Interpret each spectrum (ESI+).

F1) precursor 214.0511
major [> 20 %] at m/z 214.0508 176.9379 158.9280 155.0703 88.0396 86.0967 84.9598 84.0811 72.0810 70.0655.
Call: Fragments with one fitting formula: 88.0396 C3H6NO2+. No formula scored well. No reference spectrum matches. Retention 1.1 min.

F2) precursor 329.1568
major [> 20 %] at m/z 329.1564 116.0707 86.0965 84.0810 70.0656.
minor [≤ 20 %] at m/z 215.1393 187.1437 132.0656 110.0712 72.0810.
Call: Fragments with one fitting formula: 132.0656 C5H10NO3+, 116.0707 C5H10NO2+, 86.0965 C5H12N+, 84.0810 C5H10N+, 72.0810 C4H10N+, 70.0656 C4H8N+. Often a marker: 86.0965 (leucine or isoleucine immonium), 84.0810 (lysine or pipecolate immonium), 70.0656 (proline immonium); isomers are possible. No formula scored well. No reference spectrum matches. Retention 1.0 min.

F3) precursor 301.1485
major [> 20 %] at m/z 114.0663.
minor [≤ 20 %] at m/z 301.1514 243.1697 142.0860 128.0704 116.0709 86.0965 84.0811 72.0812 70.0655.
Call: Ion C12H21N4O5+, likely [M+H]+ of C12H20N4O5; structure open. Retention 1.2 min.
Annotated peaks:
- 70.0655 C4H8N+
- 72.0812 C4H10N+
- 84.0811 C5H10N+
- 86.0965 C5H12N+
- 114.0663 C4H8N3O+
- 128.0704 C6H10NO2+
- 142.0860 C7H12NO2+
- 301.1514 C12H21N4O5+ (precursor)

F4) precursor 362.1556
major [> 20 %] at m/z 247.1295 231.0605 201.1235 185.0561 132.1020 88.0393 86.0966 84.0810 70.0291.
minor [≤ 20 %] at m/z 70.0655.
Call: Ion C14H24N3O8+, likely [M+H]+ of C14H23N3O8; structure open. A better scan would help confirm this. Retention 1.2 min.
Annotated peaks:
- 70.0291 C3H4NO+
- 70.0655 C4H8N+
- 84.0810 C5H10N+
- 86.0966 C5H12N+
- 88.0393 C3H6NO2+
- 132.1020 C6H14NO2+
- 185.0561 C7H9N2O4+
- 201.1235 C9H17N2O3+
- 231.0605 C8H11N2O6+
- 247.1295 C10H19N2O5+
Candidates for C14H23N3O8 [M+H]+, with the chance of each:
- Asp-Asp-Leu, CC(C)CC(NC(=O)C(CC(=O)O)NC(=O)C(N)CC(=O)O)C(=O)O, p=0.09
- Asp-Asp-Ile, CCC(C)C(NC(=O)C(CC(=O)O)NC(=O)C(N)CC(=O)O)C(=O)O, p=0.09
- other, p=0.82

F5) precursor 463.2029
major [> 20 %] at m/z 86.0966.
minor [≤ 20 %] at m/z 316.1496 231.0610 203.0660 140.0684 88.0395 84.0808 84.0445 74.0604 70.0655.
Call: Tentative composition C18H31N4O10+. Retention 1.0 min.
Annotated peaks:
- 70.0655 C4H8N+
- 74.0604 C3H8NO+
- 84.0445 C4H6NO+
- 84.0808 C5H10N+
- 86.0966 C5H12N+
- 88.0395 C3H6NO2+
- 203.0660 C7H11N2O5+
- 231.0610 C8H11N2O6+
- 316.1496 C13H22N3O6+

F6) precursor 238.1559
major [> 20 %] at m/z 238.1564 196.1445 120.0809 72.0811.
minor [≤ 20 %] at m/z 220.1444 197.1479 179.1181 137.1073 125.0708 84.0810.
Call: Ion C12H20N3O2+, likely [M+H]+ of C12H19N3O2; structure open. Retention 1.2 min.
Annotated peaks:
- 72.0811 C4H10N+
- 84.0810 C5H10N+
- 120.0809 C8H10N+
- 125.0708 C6H9N2O+
- 137.1073 C8H13N2+
- 179.1181 C10H15N2O+ loss of C2H5NO
- 196.1445 C10H18N3O+ loss of C2H2O
- 220.1444 C12H18N3O+ loss of H2O
- 238.1564 C12H20N3O2+ (precursor)

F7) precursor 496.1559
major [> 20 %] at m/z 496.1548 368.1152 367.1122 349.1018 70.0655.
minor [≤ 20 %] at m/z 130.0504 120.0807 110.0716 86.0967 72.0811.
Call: Tentative composition C20H23N7NaO7+. Retention 1.1 min.
Annotated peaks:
- 70.0655 C4H8N+
- 72.0811 C4H10N+
- 86.0967 C5H12N+
- 110.0716 C5H8N3+
- 120.0807 C8H10N+
- 130.0504 C5H8NO3+
- 367.1122 C15H16N6NaO4+
- 496.1548 C20H23N7NaO7+ (precursor)
Candidates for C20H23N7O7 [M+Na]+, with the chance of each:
- Folinic acid, Nc1nc(=O)c2c([nH]1)NCC(CNc1ccc(C(=O)NC(CCC(=O)O)C(=O)O)cc1)N2C=O, p=0.30
- 10-Formyltetrahydrofolate, Nc1nc2c(c(=O)[nH]1)NC(CN(C=O)c1ccc(C(=O)NC(CCC(=O)O)C(=O)O)cc1)CN2, p=0.05
- other, p=0.65

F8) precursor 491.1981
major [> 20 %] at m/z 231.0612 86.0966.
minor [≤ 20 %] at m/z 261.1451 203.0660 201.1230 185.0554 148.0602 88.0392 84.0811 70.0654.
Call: Ion C19H31N4O11+, likely [M+H]+ of C19H30N4O11; structure open. Retention 1.1 min.
Annotated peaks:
- 70.0654 C4H8N+
- 84.0811 C5H10N+
- 86.0966 C5H12N+
- 88.0392 C3H6NO2+
- 148.0602 C5H10NO4+
- 185.0554 C7H9N2O4+
- 201.1230 C9H17N2O3+
- 203.0660 C7H11N2O5+
- 231.0612 C8H11N2O6+
- 261.1451 C11H21N2O5+
Candidates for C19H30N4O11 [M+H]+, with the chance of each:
- CC(C)CC(NC(=O)C(CC(=O)O)NC(=O)C(N)CC(=O)O)C(=O)NC(CCC(=O)O)C(=O)O (in silico), p=0.07
- Asp-Leu-Glu-Asp, CC(C)CC(NC(=O)C(N)CC(=O)O)C(=O)NC(CCC(=O)O)C(=O)NC(CC(=O)O)C(=O)O, p=0.03
- other, p=0.90

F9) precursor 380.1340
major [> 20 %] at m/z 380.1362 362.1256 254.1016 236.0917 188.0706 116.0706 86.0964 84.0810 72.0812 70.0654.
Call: Tentative composition C18H22NO8+. A better scan would help confirm this. Retention 1.0 min.
Annotated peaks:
- 70.0654 C4H8N+
- 72.0812 C4H10N+
- 84.0810 C5H10N+
- 86.0964 C5H12N+
- 116.0706 C5H10NO2+
- 188.0706 C11H10NO2+
- 236.0917 C12H14NO4+
- 254.1016 C12H16NO5+
- 362.1256 C18H20NO7+ loss of H2O
- 380.1362 C18H22NO8+ (precursor)

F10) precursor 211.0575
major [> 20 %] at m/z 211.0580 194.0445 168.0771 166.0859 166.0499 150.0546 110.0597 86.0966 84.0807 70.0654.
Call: No formula scored well. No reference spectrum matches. Retention 1.1 min.

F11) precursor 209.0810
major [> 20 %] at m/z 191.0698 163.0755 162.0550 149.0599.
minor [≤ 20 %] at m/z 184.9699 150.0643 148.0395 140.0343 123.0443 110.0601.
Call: Ion C11H13O4+, likely [M+H]+ of C11H12O4; structure open. Retention 1.2 min.
Annotated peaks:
- 123.0443 C7H7O2+ loss of C4H6O2
- 149.0599 C9H9O2+ loss of C2H4O2
- 163.0755 C10H11O2+ loss of CH2O2
- 191.0698 C11H11O3+ loss of H2O
Candidates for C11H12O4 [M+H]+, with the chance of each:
- 5-(3,4-Dihydroxybenzyl)-4,5-dihydrofuran-2(3H)-one, O=C1CCC(Cc2ccc(O)c(O)c2)O1, p=0.25
- 5-(3',5'-dihydroxyphenyl)-gamma-valerolactone, O=C1CCC(Cc2cc(O)cc(O)c2)O1, p=0.08
- other, p=0.67

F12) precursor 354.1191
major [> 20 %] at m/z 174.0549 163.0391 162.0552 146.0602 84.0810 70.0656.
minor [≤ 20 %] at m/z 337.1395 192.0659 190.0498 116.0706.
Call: Ion C16H20NO8+, likely [M+H]+ of C16H19NO8; structure open. Retention 1.1 min.
Annotated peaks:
- 70.0656 C4H8N+
- 84.0810 C5H10N+
- 116.0706 C5H10NO2+
- 146.0602 C9H8NO+
- 162.0552 C9H8NO2+
- 163.0391 C9H7O3+
- 174.0549 C10H8NO2+
- 190.0498 C10H8NO3+
- 192.0659 C10H10NO3+
Candidates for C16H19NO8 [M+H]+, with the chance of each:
- 2-oxindole-3-acetyl-glucose, O=C(CC1C(=O)Nc2ccccc21)OC1OC(CO)C(O)C(O)C1O, p=0.14
- O=C(Cc1c[nH]c2ccc(O)cc12)OC1C(O)C(O)C(O)C(O)C1O (in silico), p=0.10
- other, p=0.76

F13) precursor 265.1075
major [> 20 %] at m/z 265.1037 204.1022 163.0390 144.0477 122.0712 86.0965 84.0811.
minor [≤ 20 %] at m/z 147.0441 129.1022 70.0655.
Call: Fragments with one fitting formula: 86.0965 C5H12N+, 84.0811 C5H10N+, 70.0655 C4H8N+. Often a marker: 86.0965 (leucine or isoleucine immonium), 84.0811 (lysine or pipecolate immonium); isomers are possible. No formula scored well. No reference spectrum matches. Retention 1.2 min.

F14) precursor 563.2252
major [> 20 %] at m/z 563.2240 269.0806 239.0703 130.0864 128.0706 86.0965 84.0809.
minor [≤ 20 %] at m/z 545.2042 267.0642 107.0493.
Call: Ion C27H35N2O11+, likely [M+H]+ of C27H34N2O11; structure open. Retention 1.2 min.
Annotated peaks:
- 84.0809 C5H10N+
- 86.0965 C5H12N+
- 107.0493 C7H7O+
- 128.0706 C6H10NO2+
- 130.0864 C6H12NO2+
- 239.0703 C15H11O3+
- 267.0642 C16H11O4+
- 269.0806 C16H13O4+
- 563.2240 C27H35N2O11+ (precursor)

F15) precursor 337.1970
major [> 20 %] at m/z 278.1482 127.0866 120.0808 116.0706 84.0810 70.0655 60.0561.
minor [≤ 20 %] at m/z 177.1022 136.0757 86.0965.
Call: Fragments with one fitting formula: 120.0808 C8H10N+, 116.0706 C5H10NO2+, 86.0965 C5H12N+, 84.0810 C5H10N+, 70.0655 C4H8N+. Often a marker: 120.0808 (phenylalanine immonium), 84.0810 (lysine or pipecolate immonium), 70.0655 (proline immonium); isomers are possible. Candidate ion formulas, none certain: C14H29N2O7+ (score 0.16, explains 93%). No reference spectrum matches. Retention 1.0 min.

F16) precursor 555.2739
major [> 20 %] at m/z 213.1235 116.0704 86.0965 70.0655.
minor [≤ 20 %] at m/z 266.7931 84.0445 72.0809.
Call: Tentative composition C24H39N6O9+. Retention 1.2 min.
Annotated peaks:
- 70.0655 C4H8N+
- 72.0809 C4H10N+
- 84.0445 C4H6NO+
- 86.0965 C5H12N+
- 116.0704 C5H10NO2+
- 213.1235 C10H17N2O3+

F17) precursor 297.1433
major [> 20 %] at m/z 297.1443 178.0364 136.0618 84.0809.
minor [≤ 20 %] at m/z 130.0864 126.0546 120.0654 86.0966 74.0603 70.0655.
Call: Tentative composition C14H21N2O5+. A better scan would help confirm this. Retention 1.2 min.

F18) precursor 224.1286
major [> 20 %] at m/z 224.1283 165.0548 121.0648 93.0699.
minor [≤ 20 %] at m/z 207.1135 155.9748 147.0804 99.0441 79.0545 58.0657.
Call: Tentative composition C12H18NO3+. Retention 1.1 min.
Annotated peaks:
- 58.0657 C3H8N+
- 79.0545 C6H7+
- 93.0699 C7H9+
- 99.0441 C5H7O2+
- 121.0648 C8H9O+
- 147.0804 C10H11O+ loss of C2H7NO2
- 165.0548 C9H9O3+ loss of C3H9N
- 224.1283 C12H18NO3+ (precursor)

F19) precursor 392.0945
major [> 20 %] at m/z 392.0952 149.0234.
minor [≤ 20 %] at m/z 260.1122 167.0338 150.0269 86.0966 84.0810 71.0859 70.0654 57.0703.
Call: Tentative composition C16H19NNaO9+. Another ion of the same compound would help confirm this. Retention 1.1 min.
Annotated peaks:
- 57.0703 C4H9+
- 70.0654 C4H8N+
- 71.0859 C5H11+
- 84.0810 C5H10N+
- 86.0966 C5H12N+
- 149.0234 C8H5O3+
- 167.0338 C8H7O4+
- 392.0952 C16H19NNaO9+ (precursor)

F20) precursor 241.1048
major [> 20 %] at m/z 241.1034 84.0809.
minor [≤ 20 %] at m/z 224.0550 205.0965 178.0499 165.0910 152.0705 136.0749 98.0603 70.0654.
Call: Fragments with one fitting formula: 98.0603 C5H8NO+, 84.0809 C5H10N+, 70.0654 C4H8N+. Often a marker: 84.0809 (lysine or pipecolate immonium), 70.0654 (proline immonium); isomers are possible. No formula scored well. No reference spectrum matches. Retention 1.0 min.

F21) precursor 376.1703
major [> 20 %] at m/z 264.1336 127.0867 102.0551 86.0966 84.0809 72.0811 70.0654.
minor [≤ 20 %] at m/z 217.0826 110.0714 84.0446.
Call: Tentative composition C15H26N3O8+. Retention 1.1 min.
Annotated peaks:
- 70.0654 C4H8N+
- 72.0811 C4H10N+
- 84.0446 C4H6NO+
- 84.0809 C5H10N+
- 86.0966 C5H12N+
- 102.0551 C4H8NO2+
- 110.0714 C5H8N3+
- 127.0867 C6H11N2O+
- 217.0826 C8H13N2O5+
- 264.1336 C13H18N3O3+
Candidates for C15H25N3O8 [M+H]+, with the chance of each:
- Leu-Asp-Glu, CC(C)CC(N)C(=O)NC(CC(=O)O)C(=O)NC(CCC(=O)O)C(=O)O, p=0.21
- Glu-Asp-Leu, CC(C)CC(NC(=O)C(CC(=O)O)NC(=O)C(N)CCC(=O)O)C(=O)O, p=0.08
- Ile-Asp-Glu, CCC(C)C(N)C(=O)NC(CC(=O)O)C(=O)NC(CCC(=O)O)C(=O)O, p=0.05
- Glu-Asp-Ile, CCC(C)C(NC(=O)C(CC(=O)O)NC(=O)C(N)CCC(=O)O)C(=O)O, p=0.05
- Ile-Glu-Asp, CCC(C)C(N)C(=O)NC(CCC(=O)O)C(=O)NC(CC(=O)O)C(=O)O, p=0.04
- other, p=0.57

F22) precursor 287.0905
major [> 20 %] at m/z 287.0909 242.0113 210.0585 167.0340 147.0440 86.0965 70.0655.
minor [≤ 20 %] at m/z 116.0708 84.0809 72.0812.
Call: Fragments with one fitting formula: 116.0708 C5H10NO2+, 86.0965 C5H12N+, 84.0809 C5H10N+, 72.0812 C4H10N+, 70.0655 C4H8N+. Often a marker: 86.0965 (leucine or isoleucine immonium), 84.0809 (lysine or pipecolate immonium), 70.0655 (proline immonium); isomers are possible. No formula scored well. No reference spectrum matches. Retention 1.2 min.

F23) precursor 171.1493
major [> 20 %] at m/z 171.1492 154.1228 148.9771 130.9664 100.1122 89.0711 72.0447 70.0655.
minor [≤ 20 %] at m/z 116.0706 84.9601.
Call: Ion C9H19N2O+, likely [M+H]+ of C9H18N2O; structure open. Retention 1.2 min.
Annotated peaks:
- 70.0655 C4H8N+
- 72.0447 C3H6NO+ loss of C6H13N
- 89.0711 C3H9N2O+ loss of C6H10
- 100.1122 C6H14N+ loss of C3H5NO
- 154.1228 C9H16NO+ loss of NH3
- 171.1492 C9H19N2O+ (precursor)
Candidates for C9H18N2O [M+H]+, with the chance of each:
- 3-Cyclohexyl-1,1-dimethylurea, CN(C)C(=O)NC1CCCCC1, p=0.12
- 1-Cyclohexyl-3-ethylurea, CCNC(=O)NC1CCCCC1, p=0.03
- other, p=0.85

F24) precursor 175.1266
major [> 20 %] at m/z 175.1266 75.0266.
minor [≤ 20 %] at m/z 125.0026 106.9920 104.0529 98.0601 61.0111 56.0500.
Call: Ion C8H19N2S+, likely [M+H]+ of C8H18N2S; structure open. Retention 1.1 min.
Annotated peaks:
- 56.0500 C3H6N+
- 61.0111 C2H5S+
- 75.0266 C3H7S+
- 104.0529 C4H10NS+ loss of C4H9N
- 175.1266 C8H19N2S+ (precursor)
Candidates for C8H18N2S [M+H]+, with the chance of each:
- N-(2-methylsulfanylethyl)piperidin-4-amine, CSCCNC1CCNCC1, p=0.39
- other, p=0.61

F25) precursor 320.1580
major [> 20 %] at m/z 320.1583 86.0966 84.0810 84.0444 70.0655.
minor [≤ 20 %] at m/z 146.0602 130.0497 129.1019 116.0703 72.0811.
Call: Fragments with one fitting formula: 130.0497 C5H8NO3+, 116.0703 C5H10NO2+, 86.0966 C5H12N+, 84.0810 C5H10N+, 84.0444 C4H6NO+, 72.0811 C4H10N+, 70.0655 C4H8N+. Often a marker: 86.0966 (leucine or isoleucine immonium), 84.0810 (lysine or pipecolate immonium), 84.0444 (glutamate or glutamine fragment); isomers are possible. No formula scored well. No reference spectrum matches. Retention 1.2 min.

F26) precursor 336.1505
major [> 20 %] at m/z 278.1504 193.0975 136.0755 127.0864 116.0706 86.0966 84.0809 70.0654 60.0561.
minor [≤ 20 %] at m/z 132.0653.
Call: Fragments with one fitting formula: 132.0653 C5H10NO3+, 116.0706 C5H10NO2+, 86.0966 C5H12N+, 84.0809 C5H10N+, 70.0654 C4H8N+. Often a marker: 86.0966 (leucine or isoleucine immonium), 84.0809 (lysine or pipecolate immonium), 70.0654 (proline immonium); isomers are possible. No formula scored well. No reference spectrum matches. Retention 1.0 min.

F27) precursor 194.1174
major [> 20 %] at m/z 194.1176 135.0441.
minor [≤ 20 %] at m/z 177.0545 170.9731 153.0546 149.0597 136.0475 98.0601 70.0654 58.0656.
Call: Ion C11H16NO2+, likely [M+H]+ of C11H15NO2; structure open. Retention 1.0 min.
Annotated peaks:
- 58.0656 C3H8N+
- 70.0654 C4H8N+
- 98.0601 C5H8NO+ loss of C6H8O
- 135.0441 C8H7O2+ loss of C3H9N
- 149.0597 C9H9O2+ loss of C2H7N
- 194.1176 C11H16NO2+ (precursor)
Candidates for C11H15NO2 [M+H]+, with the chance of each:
- Butyl 4-aminobenzoate, CCCCOC(=O)c1ccc(N)cc1, p=0.10
- other, p=0.90

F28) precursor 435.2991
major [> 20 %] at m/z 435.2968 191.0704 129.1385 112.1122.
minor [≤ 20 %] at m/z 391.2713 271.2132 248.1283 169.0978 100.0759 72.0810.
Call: Tentative composition C23H39N4O4+. Retention 1.2 min.
Annotated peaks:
- 72.0810 C4H10N+
- 100.0759 C5H10NO+
- 112.1122 C7H14N+
- 129.1385 C7H17N2+
- 169.0978 C8H13N2O2+
- 191.0704 C11H11O3+
- 248.1283 C14H18NO3+
- 271.2132 C13H27N4O2+
- 391.2713 C21H35N4O3+ loss of C2H4O
- 435.2968 C23H39N4O4+ (precursor)

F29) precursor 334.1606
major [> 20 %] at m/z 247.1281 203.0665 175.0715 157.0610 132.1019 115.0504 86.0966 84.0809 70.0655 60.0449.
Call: [M+H]+ of C13H23N3O7; a weak lead is Ser-Asp-Leu, CC(C)CC(NC(=O)C(CC(=O)O)NC(=O)C(N)CO)C(=O)O or something close to it. Class: Polypeptides. Retention 1.2 min.
Annotated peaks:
- 60.0449 C2H6NO+
- 70.0655 C4H8N+
- 84.0809 C5H10N+
- 86.0966 C5H12N+
- 115.0504 C4H7N2O2+
- 132.1019 C6H14NO2+
- 157.0610 C6H9N2O3+
- 175.0715 C6H11N2O4+
- 203.0665 C7H11N2O5+
- 247.1281 C10H19N2O5+ loss of C3H5NO2
Candidates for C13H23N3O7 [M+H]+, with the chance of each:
- Ser-Asp-Leu, CC(C)CC(NC(=O)C(CC(=O)O)NC(=O)C(N)CO)C(=O)O, p=0.22
- Ser-Asp-Ile, CCC(C)C(NC(=O)C(CC(=O)O)NC(=O)C(N)CO)C(=O)O, p=0.08
- other, p=0.70

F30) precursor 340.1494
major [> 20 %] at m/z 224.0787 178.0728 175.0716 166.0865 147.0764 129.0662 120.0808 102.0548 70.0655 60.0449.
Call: [M+H]+ of C15H21N3O6; a weak lead is Ser-Ser-Phe, NC(CO)C(=O)NC(CO)C(=O)NC(Cc1ccccc1)C(=O)O or something close to it. Class: Polypeptides. Retention 1.2 min.
Annotated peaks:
- 60.0449 C2H6NO+
- 70.0655 C4H8N+
- 102.0548 C4H8NO2+
- 120.0808 C8H10N+
- 129.0662 C5H9N2O2+
- 147.0764 C5H11N2O3+
- 166.0865 C9H12NO2+
- 175.0716 C6H11N2O4+
- 178.0728 C9H10N2O2+•
- 224.0787 C10H12N2O4+•
Candidates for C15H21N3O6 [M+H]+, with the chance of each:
- Ser-Ser-Phe, NC(CO)C(=O)NC(CO)C(=O)NC(Cc1ccccc1)C(=O)O, p=0.59
- other, p=0.41

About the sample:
Source: Mus musculus
Mass spectrometer: Q Exactive
Study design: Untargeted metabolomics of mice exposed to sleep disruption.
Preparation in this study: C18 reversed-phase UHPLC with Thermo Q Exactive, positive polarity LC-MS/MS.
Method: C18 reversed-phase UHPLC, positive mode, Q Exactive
Strain: C57BL/6N
Treatment: sleep disruption (group not specified)
Dataset: ONR MouseStudy
Keywords: Sleep disruption
